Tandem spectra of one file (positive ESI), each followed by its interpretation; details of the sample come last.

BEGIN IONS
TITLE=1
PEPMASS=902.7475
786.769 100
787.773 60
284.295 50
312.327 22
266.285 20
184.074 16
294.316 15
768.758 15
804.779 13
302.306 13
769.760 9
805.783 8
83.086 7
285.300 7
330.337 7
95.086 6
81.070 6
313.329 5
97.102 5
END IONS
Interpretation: Small ions: 95.086 C7H11+, 83.086 C6H11+, 81.070 C6H9+. RT 988 s.

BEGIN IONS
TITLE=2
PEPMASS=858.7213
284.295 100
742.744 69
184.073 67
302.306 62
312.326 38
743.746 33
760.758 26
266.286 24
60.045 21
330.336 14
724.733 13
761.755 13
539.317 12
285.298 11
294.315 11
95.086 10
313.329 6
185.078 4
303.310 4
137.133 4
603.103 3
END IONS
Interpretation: Small ions: 95.086 C7H11+, 60.045 C2H6NO+. RT 983 s.

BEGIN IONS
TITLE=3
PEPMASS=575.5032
313.274 100 C19H37O3+
239.237 44 C16H31O+
314.277 36
95.086 17 C7H11+
575.503 14 precursor
81.071 13 C6H9+
83.086 13 C6H11+
109.102 12 C8H13+
240.240 11
97.102 10 C7H13+
69.071 9 C5H9+
73.029 8 C3H5O2+
123.117 8 C9H15+
135.117 7 C10H15+
71.086 7 C5H11+
121.102 7 C9H13+
257.248 6 C16H33O2+
67.055 6 C5H7+
57.071 5 C4H9+
111.117 5 C8H15+
137.132 5 C10H17+
85.102 5 C6H13+
315.281 4
331.284 4
END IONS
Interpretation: Tentative composition C37H67O4+. Confidence 0.81. RT 986 s.

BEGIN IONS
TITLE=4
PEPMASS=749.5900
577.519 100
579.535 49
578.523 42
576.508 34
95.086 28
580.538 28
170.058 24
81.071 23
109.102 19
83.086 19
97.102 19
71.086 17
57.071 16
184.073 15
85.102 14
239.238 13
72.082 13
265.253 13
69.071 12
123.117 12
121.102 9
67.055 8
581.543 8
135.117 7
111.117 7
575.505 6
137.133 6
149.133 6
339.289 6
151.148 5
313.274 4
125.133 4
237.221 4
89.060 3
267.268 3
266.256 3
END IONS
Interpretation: Small ions: 149.133 C11H17+, 137.133 C10H17+, 135.117 C10H15+, 123.117 C9H15+, 121.102 C9H13+, 111.117 C8H15+, 109.102 C8H13+, 97.102 C7H13+, 95.086 C7H11+, 85.102 C6H13+, 83.086 C6H11+, 81.071 C6H9+, 72.082 C4H10N+, 71.086 C5H11+, 69.071 C5H9+, 67.055 C5H7+, 57.071 C4H9+. RT 986 s.

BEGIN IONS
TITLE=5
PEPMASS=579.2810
353.266 100 C19H38NaO4+
354.270 21
312.363 14
97.102 10 C7H13+
184.074 10
95.086 9 C7H11+
83.086 8 C6H11+
249.004 7
81.071 7 C6H9+
111.117 7 C8H15+
230.994 6
109.102 5 C8H13+
71.086 5 C5H11+
69.071 5 C5H9+
341.052 4 C9H18NaO10S+
313.366 4
85.102 4 C6H13+
380.397 4
149.021 4
57.071 4
123.117 3
579.278 3 precursor
104.108 3
END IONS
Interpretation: Likely the lipid SQMG 16:0 (C25H48O11S, [M+Na]+). Confidence 0.74. RT 994 s.

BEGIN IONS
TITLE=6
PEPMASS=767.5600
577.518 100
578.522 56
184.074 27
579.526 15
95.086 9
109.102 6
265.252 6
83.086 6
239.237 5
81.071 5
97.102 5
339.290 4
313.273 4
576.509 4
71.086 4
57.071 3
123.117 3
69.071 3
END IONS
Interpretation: Small ions: 109.102 C8H13+, 95.086 C7H11+, 83.086 C6H11+, 81.071 C6H9+. RT 994 s.

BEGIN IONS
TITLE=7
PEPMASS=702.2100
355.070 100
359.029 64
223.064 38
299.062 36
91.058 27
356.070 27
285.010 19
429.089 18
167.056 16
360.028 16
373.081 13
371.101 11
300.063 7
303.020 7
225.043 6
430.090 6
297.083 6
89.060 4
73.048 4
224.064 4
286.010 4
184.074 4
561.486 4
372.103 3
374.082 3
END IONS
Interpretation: Likely siloxane background ion. Confidence 0.95. RT 987 s.

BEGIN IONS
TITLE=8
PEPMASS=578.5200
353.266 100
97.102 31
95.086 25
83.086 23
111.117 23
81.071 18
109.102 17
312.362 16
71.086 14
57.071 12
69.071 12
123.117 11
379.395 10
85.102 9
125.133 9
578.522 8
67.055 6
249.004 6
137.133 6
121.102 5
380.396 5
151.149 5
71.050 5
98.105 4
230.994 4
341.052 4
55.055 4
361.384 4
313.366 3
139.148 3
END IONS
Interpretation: Small ions: 137.133 C10H17+, 125.133 C9H17+, 123.117 C9H15+, 121.102 C9H13+, 111.117 C8H15+, 109.102 C8H13+, 97.102 C7H13+, 95.086 C7H11+, 85.102 C6H13+, 83.086 C6H11+, 81.071 C6H9+, 71.086 C5H11+, 69.071 C5H9+, 67.055 C5H7+, 57.071 C4H9+. RT 994 s.

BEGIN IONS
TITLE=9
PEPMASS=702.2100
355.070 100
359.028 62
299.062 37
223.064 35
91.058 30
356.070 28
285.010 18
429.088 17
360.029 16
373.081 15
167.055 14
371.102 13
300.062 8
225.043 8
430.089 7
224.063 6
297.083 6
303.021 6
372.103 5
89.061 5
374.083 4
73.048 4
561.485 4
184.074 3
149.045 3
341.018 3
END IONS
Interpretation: Likely siloxane background ion. Confidence 0.95. RT 994 s.

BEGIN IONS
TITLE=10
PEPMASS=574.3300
313.274 100 C19H37O3+
239.237 40 C16H31O+
314.277 19
95.086 10 C7H11+
83.086 8 C6H11+
109.102 7 C8H13+
240.240 7
81.071 7 C6H9+
257.247 6 C16H33O2+
97.102 6 C7H13+
71.086 5 C5H11+
123.117 5 C9H15+
331.284 4
57.071 4
111.117 4
85.102 4
69.071 4
END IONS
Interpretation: Tentatively the lipid SQMG 16:0 (C25H48O11S, [M+NH4]+). Confidence 0.58. RT 989 s.

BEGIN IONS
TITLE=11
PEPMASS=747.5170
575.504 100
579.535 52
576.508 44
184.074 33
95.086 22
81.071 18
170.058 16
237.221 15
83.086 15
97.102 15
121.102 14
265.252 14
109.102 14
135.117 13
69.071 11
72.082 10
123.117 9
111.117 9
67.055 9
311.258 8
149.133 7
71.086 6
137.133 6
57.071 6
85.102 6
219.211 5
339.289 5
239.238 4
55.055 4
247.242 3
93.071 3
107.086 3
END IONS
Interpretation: Small ions: 149.133 C11H17+, 137.133 C10H17+, 135.117 C10H15+, 123.117 C9H15+, 121.102 C9H13+, 111.117 C8H15+, 109.102 C8H13+, 97.102 C7H13+, 95.086 C7H11+, 85.102 C6H13+, 83.086 C6H11+, 81.071 C6H9+, 72.082 C4H10N+, 71.086 C5H11+, 69.071 C5H9+, 67.055 C5H7+, 57.071 C4H9+. Tentative formulas, best first: C42H71N2O9+ (96% of fragment height). RT 989 s.

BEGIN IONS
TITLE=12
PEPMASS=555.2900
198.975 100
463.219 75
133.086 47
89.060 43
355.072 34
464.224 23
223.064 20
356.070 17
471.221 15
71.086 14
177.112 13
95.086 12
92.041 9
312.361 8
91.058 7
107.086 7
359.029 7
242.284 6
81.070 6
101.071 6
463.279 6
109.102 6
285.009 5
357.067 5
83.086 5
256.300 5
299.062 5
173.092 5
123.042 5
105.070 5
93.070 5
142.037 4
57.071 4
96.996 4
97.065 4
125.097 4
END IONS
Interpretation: Small ions: 173.092 C7H13N2O3+, 109.102 C8H13+, 107.086 C8H11+, 101.071 C4H9N2O+, 95.086 C7H11+, 89.060 C4H9O2+, 83.086 C6H11+, 81.070 C6H9+, 71.086 C5H11+. RT 986 s.

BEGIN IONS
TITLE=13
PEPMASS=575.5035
313.274 100 C19H37O3+
239.237 43 C16H31O+
314.277 37
95.086 16 C7H11+
83.086 13 C6H11+
240.241 13
575.504 11 precursor
97.102 11 C7H13+
81.071 11 C6H9+
109.102 10 C8H13+
69.071 8 C5H9+
121.102 8 C9H13+
73.029 7 C3H5O2+
135.117 7 C10H15+
71.086 7 C5H11+
111.117 6 C8H15+
123.117 6 C9H15+
57.071 6 C4H9+
257.248 6 C16H33O2+
67.055 6 C5H7+
137.133 5 C10H17+
315.280 5
85.102 4 C6H13+
331.283 4
END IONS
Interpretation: Tentative composition C37H67O4+. Confidence 0.81. RT 993 s.

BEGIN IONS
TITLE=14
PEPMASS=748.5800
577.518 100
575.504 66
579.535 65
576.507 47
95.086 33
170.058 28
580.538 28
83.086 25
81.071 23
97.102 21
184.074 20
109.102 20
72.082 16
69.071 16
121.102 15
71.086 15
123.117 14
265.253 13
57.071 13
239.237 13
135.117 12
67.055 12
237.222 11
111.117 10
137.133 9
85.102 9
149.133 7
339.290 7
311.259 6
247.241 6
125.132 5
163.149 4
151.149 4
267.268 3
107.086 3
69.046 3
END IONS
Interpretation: Small ions: 149.133 C11H17+, 137.133 C10H17+, 135.117 C10H15+, 123.117 C9H15+, 121.102 C9H13+, 111.117 C8H15+, 109.102 C8H13+, 97.102 C7H13+, 95.086 C7H11+, 85.102 C6H13+, 83.086 C6H11+, 81.071 C6H9+, 72.082 C4H10N+, 71.086 C5H11+, 69.071 C5H9+, 67.055 C5H7+, 57.071 C4H9+. RT 990 s.

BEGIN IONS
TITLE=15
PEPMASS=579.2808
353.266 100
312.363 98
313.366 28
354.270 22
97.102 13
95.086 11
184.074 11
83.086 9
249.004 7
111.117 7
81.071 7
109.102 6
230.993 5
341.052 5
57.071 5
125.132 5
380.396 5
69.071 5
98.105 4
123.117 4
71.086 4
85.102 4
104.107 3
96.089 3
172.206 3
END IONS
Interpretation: Likely the lipid SQMG 16:0 (C25H48O11S, [M+Na]+). Much of the strong signal is not assigned to this ion. RT 987 s.

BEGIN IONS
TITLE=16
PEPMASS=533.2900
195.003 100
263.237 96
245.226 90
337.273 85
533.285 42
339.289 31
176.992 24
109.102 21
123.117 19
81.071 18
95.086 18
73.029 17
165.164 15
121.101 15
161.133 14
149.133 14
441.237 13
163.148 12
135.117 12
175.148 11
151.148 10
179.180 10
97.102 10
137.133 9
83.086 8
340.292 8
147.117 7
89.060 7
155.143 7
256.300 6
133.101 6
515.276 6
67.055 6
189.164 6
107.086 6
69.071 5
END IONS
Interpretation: Small ions: 165.164 C12H21+, 163.148 C12H19+, 161.133 C12H17+, 151.148 C11H19+, 149.133 C11H17+, 147.117 C11H15+, 137.133 C10H17+, 135.117 C10H15+, 133.101 C10H13+, 123.117 C9H15+, 121.101 C9H13+, 109.102 C8H13+, 107.086 C8H11+, 97.102 C7H13+, 95.086 C7H11+, 89.060 C4H9O2+, 83.086 C6H11+, 81.071 C6H9+, 73.029 C3H5O2+, 69.071 C5H9+, 67.055 C5H7+. RT 992 s.

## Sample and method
Organism or sample type: Nostoc punctiforme
Mass spectrometer: Q Exactive
Preparation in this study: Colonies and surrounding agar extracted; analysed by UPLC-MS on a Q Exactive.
Sample: extract: colony and surrounding agar; strain: ATCC 29133 (PCC 73102); genotype: wild type
Data set: Nostoc punctiforme ATCC 29133
MassIVE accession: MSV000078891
